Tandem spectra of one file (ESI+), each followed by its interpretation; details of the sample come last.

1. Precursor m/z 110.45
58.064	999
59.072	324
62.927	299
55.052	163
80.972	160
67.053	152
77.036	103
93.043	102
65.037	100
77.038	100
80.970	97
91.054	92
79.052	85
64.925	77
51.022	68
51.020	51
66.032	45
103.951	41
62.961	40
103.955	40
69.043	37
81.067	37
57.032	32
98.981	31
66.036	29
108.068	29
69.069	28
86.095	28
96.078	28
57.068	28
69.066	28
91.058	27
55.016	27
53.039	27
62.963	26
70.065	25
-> No annotation. Retention time: 961 s.

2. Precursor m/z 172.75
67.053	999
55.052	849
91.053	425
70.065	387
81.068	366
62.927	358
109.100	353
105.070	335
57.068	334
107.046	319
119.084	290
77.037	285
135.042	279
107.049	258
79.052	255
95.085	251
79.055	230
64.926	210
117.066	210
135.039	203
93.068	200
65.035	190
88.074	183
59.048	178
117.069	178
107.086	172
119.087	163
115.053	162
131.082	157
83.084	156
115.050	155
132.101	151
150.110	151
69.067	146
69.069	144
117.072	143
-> Unassigned. Retention time: 961 s.

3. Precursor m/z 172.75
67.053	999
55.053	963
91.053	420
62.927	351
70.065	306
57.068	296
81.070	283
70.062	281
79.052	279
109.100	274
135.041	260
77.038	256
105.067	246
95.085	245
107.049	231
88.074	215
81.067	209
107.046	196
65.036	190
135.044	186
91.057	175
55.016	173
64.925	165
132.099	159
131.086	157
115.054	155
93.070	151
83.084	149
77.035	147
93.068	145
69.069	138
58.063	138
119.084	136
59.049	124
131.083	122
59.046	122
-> No annotation. Retention time: 958 s.

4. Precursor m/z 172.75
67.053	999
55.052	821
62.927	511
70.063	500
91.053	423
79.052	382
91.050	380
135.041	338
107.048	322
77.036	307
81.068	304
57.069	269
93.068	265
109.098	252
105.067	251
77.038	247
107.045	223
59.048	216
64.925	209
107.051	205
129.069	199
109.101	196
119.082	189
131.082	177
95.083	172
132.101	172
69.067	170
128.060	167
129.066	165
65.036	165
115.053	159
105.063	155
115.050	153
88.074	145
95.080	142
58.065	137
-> Not annotated. Retention time: 962 s.

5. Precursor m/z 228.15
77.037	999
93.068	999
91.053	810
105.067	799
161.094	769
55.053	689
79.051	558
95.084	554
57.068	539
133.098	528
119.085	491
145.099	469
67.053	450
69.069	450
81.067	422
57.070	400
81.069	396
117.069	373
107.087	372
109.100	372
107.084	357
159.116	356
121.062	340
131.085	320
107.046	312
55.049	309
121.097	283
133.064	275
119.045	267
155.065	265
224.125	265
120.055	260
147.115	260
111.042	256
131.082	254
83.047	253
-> Small ions: 121.097 C4H13N2O2+, 120.055 C6H6N3+, 119.085 C9H11+, 81.069 C6H9+. Retention time: 961 s.

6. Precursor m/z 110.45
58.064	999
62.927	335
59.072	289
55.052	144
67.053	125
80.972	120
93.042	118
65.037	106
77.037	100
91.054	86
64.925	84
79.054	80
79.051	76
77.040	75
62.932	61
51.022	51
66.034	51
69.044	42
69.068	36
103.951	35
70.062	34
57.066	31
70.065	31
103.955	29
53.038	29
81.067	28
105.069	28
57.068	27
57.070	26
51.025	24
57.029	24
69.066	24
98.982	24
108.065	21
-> Unassigned. Retention time: 962 s.

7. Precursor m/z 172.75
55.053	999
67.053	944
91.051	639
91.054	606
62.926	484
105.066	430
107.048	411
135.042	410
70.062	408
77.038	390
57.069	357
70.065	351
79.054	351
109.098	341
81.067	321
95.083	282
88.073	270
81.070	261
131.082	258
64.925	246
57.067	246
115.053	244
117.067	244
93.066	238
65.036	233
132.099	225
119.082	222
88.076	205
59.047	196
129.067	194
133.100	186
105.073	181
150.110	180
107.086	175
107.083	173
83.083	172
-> Unassigned. Retention time: 959 s.

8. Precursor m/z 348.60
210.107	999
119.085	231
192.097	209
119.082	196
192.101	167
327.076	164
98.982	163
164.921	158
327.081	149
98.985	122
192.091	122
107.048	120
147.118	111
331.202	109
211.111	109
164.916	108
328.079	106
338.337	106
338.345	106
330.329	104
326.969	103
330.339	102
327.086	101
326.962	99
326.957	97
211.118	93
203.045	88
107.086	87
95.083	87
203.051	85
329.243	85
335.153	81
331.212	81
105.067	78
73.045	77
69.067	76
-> Small ions: 119.085 C9H11+, 107.086 C8H11+. Retention time: 961 s.

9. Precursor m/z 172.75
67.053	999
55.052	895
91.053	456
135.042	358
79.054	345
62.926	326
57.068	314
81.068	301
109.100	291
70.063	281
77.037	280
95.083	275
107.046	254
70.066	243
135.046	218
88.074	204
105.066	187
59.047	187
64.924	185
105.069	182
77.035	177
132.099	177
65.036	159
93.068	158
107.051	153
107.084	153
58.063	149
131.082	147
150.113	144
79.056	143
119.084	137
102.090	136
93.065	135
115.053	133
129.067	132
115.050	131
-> Unassigned. Retention time: 960 s.

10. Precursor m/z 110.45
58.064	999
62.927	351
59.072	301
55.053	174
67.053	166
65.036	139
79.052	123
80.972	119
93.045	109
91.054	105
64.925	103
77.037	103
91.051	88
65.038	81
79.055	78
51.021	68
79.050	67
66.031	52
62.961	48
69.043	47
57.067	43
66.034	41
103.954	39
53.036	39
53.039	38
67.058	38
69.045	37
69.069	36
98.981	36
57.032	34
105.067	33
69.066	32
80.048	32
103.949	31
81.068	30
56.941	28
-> Unknown. Retention time: 959 s.

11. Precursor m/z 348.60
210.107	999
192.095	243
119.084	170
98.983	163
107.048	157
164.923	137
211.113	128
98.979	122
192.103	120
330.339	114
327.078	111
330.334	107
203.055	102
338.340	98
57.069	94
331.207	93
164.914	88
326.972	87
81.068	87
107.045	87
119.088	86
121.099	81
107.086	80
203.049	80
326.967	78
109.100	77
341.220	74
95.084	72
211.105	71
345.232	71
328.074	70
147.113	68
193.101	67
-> Small ions: 147.113 C6H15N2O2+, 107.086 C8H11+. Retention time: 961 s.

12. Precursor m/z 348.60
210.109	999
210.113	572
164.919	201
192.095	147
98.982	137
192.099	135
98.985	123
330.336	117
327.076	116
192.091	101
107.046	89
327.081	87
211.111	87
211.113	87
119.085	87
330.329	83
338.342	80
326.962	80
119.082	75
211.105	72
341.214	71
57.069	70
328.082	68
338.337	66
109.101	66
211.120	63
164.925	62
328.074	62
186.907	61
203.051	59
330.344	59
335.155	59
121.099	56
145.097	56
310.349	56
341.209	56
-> Small ions: 145.097 C6H13N2O2+, 119.085 C9H11+, 109.101 C8H13+. Retention time: 960 s.

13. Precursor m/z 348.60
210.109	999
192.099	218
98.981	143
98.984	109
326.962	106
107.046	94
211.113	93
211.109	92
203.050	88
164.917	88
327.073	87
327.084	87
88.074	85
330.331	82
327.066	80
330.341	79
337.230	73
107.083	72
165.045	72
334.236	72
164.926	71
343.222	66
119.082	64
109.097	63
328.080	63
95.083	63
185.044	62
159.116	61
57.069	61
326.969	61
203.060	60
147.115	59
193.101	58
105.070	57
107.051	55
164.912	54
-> Small ions: 105.070 C8H9+. Retention time: 958 s.

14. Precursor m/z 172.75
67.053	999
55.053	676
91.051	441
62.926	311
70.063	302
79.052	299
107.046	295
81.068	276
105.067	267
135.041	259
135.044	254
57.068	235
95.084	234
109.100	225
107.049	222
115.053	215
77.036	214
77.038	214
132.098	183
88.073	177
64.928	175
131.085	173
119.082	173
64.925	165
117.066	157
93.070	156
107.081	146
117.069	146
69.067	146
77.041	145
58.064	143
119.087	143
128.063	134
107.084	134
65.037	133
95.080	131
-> Unassigned. Retention time: 960 s.

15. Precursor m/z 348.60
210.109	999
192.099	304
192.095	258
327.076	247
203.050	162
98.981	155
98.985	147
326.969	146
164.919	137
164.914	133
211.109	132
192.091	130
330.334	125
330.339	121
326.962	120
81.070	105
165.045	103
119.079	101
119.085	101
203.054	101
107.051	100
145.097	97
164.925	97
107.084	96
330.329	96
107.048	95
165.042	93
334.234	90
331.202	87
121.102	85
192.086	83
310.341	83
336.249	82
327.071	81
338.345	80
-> Small ions: 145.097 C6H13N2O2+, 119.085 C9H11+, 81.070 C6H9+. Retention time: 959 s.

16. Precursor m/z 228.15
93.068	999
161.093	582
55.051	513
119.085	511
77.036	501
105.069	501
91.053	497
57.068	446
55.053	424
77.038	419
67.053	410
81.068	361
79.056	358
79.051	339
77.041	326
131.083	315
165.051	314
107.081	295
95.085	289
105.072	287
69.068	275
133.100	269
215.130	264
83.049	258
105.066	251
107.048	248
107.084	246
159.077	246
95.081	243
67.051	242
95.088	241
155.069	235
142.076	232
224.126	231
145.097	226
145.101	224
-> Small ions: 119.085 C9H11+, 107.081 C3H11N2O2+, 95.085 C7H11+, 77.038 C6H5+. Retention time: 959 s.

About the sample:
Species named by the depositors: Water
Method: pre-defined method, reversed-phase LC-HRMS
Material: river water passive sampler extract
Accession: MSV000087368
